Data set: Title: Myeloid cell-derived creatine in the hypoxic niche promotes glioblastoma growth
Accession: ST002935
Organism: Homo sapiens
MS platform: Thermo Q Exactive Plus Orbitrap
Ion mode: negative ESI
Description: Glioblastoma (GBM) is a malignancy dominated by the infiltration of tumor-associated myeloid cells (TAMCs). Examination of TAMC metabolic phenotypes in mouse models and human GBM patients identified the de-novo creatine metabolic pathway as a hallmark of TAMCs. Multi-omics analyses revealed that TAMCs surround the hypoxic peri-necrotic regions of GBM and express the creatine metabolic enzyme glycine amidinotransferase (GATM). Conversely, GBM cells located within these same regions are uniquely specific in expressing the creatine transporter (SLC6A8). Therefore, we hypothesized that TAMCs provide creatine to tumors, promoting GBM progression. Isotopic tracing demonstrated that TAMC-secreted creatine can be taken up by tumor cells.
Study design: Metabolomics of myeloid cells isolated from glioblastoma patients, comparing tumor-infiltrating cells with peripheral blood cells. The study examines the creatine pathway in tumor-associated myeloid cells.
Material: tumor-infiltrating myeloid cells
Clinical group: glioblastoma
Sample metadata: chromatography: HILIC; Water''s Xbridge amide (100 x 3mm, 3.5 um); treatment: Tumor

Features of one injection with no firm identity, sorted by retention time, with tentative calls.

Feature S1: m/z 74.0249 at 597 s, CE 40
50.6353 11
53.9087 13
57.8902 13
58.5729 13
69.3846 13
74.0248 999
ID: Composition C2H4NO2-; not identified further. Possibly formed in the source.

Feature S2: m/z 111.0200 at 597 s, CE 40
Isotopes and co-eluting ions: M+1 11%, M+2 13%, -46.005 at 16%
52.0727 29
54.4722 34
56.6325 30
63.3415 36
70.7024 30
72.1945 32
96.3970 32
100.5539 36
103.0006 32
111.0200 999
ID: Ion formula probably C4H3N2O2-. A better scan would help confirm this.

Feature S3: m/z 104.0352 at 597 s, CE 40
53.9307 282
62.8986 220
72.0092 731 C2H2NO2- (CH4O lost)
74.0248 859 C2H4NO2- (CH2O lost)
104.0349 999 C3H6NO3- (precursor)
ID: Tentatively SERINE, NC(CO)C(=O)O (C3H7NO3, [M-H]-).
Possible structures for C3H7NO3 [M-H]- (probability): SERINE, NC(CO)C(=O)O, p=0.64 | 2,3-dihydroxypropanamide, NC(=O)C(O)CO, p=0.06 | none of these, p=0.30
